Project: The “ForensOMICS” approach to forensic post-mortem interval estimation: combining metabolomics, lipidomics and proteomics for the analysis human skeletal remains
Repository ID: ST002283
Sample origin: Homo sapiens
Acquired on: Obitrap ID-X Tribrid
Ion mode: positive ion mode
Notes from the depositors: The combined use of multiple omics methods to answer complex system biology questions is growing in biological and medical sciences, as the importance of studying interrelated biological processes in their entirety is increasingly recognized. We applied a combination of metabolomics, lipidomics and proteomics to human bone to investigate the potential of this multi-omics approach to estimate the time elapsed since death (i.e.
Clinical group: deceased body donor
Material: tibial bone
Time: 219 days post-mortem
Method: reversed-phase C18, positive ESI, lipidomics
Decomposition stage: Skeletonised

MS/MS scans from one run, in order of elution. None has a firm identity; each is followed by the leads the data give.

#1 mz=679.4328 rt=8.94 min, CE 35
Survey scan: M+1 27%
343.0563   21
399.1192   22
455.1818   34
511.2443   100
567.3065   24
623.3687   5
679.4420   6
Candidate ion formulas, none certain: C40H59N2O7+ (92% of fragment height).

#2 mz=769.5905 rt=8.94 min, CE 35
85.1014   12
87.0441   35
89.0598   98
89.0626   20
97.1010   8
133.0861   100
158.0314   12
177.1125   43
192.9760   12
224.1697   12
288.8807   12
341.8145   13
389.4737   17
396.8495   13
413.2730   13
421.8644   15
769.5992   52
By mass alone: 97.1010 C7H13+, 89.0598 C4H9O2+, 87.0441 C4H7O2+, 85.1014 C6H13+. Possible markers: 89.0598 (polyethylene glycol unit). The spectrum may be mixed.

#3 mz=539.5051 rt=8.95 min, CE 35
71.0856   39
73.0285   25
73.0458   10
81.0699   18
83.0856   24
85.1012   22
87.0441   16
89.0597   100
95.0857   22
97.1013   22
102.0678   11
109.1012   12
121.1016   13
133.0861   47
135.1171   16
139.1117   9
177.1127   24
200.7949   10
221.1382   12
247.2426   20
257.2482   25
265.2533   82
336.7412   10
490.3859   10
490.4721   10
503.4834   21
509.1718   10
Best ion formula, uncertain: C34H67O4+. The spectrum may be mixed.
Peak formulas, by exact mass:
- 71.0856: C5H11+
- 73.0285: C3H5O2+
- 81.0699: C6H9+
- 83.0856: C6H11+
- 85.1012: C6H13+
- 87.0441: C4H7O2+
- 95.0857: C7H11+
- 97.1013: C7H13+
- 109.1012: C8H13+
- 121.1016: C9H13+
- 135.1171: C10H15+
- 139.1117: C9H15O+
- 247.2426: C18H31+
- 257.2482: C16H33O2+
- 265.2533: C18H33O+
- 503.4834: C34H63O2+ loss of 2 H2O

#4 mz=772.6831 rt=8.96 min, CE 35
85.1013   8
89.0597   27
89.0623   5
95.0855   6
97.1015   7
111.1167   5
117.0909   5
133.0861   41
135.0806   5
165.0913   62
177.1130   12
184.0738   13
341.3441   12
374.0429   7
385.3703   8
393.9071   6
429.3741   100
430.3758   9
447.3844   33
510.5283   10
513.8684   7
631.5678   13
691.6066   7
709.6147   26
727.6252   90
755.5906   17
Best ion formula, uncertain: C49H90NO5+. The spectrum may be mixed.
Peak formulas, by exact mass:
- 85.1013: C6H13+
- 95.0855: C7H11+
- 97.1015: C7H13+
- 111.1167: C8H15+
- 117.0909: C6H13O2+
- 135.0806: C9H11O+
- 165.0913: C10H13O2+
- 184.0738: C9H12O4+•
- 429.3741: C29H49O2+
- 447.3844: C29H51O3+
- 631.5678: C41H75O4+
- 709.6147: C47H81O4+ loss of C2H9NO
- 727.6252: C47H83O5+ loss of C2H7N

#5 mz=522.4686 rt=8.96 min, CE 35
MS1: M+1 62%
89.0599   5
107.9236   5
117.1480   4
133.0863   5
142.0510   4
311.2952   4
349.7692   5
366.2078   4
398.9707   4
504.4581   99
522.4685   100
Mass differences fit H2O to 504.4581. Candidate ion formulas, none certain: C36H60NO+ (34% of fragment height). Top candidate: [M+H]+ of C36H59NO.

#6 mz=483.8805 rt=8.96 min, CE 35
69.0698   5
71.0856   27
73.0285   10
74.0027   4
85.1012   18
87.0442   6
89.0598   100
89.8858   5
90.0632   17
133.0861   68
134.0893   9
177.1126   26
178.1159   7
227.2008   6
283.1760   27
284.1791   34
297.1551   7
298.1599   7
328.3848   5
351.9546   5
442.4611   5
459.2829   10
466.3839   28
By mass alone: 89.0598 C4H9O2+, 87.0442 C4H7O2+, 85.1012 C6H13+, 73.0285 C3H5O2+, 71.0856 C5H11+, 69.0698 C5H9+. Possible markers: 89.0598 (polyethylene glycol unit). The spectrum may be mixed.

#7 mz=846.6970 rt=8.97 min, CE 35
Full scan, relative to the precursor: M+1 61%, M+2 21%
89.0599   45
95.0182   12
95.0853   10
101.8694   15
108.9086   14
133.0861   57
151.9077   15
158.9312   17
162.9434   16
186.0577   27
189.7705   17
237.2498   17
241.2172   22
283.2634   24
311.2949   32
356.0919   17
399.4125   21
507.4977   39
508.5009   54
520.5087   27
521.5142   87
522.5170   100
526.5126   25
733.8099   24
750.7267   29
Best ion formula, uncertain: C48H97NO8P+. This scan alone may not settle the call.
Peak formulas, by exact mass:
- 95.0853: C7H11+
- 162.9434: C3O6P+
- 241.2172: C15H29O2+
- 283.2634: C18H35O2+
- 311.2949: C20H39O2+
- 520.5087: C34H66NO2+

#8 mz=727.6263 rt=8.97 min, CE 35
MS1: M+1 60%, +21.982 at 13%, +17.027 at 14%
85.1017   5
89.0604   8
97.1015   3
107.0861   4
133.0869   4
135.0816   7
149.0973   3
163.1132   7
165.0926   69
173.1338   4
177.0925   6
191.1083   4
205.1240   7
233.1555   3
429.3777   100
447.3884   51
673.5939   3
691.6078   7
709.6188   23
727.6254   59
Best ion formula, uncertain: C47H83O5+. This scan alone may not settle the call.
